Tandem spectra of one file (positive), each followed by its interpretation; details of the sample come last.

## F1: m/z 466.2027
[264.0822,102] [C17H11FNO+]
[276.0817,293] [C18H11FNO+ loss of C9H18O4]
[302.0980,127] [C20H13FNO+ loss of C7H16O4]
[306.1292,300] [C20H17FNO+ loss of C7H12O4]
[318.1297,236] [C21H17FNO+ loss of C6H12O4]
[320.1450,104] [C21H19FNO+ loss of C6H10O4]
[362.1547,155]
[395.2957,200]
[413.3043,87]
[466.2026,999] [C27H29FNO5+ precursor]
Call: C27H29FNO5+; most likely C27H28FNO5 as [M+H]+. No structure assigned. Confidence 0.72. Observed at 4.7 min.
Possible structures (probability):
CC(C)c1c2c(c(-c3ccc(F)cc3)n1CCC(O)CC(O)CC(=O)O)-c1ccccc1C2=O as [M+H]+ (in silico) 0.08
CC(C)c1c(C(=O)O)c(-c2ccccc2)c(-c2ccc(F)cc2)n1CCC(O)CC(O)CC(=O)O as [M+H-H2O]+ 0.07
CC(C)c1c(C(=O)O)c(-c2ccccc2)c(-c2ccc(F)cc2)n1CCC1CC(O)CC(=O)O1 as [M+H]+ 0.03
something else 0.82

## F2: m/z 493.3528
[90.9767,69]
[109.1014,63] [C8H13+]
[149.0236,55] [C8H5O3+]
[149.0602,62] [C9H9O2+]
[149.0963,69] [C10H13O+]
[163.0756,116] [C10H11O2+]
[165.0913,999] [C10H13O2+]
[166.0943,136]
[205.1226,68] [C13H17O2+]
[288.9225,72]
Call: Tentative composition C29H49O6+. Confidence 0.58. Observed at 4.8 min.

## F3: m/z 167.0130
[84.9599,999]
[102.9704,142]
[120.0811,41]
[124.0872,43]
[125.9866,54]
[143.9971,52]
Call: Reads as inorganic or metal-containing ion. Confidence 0.80. Observed at 4.8 min.

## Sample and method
Organism: Homo sapiens
Acquired on: Q Exactive
Study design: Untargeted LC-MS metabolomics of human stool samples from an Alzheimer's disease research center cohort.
Material: stool
Data set: U19 Stanford ADRC Samples
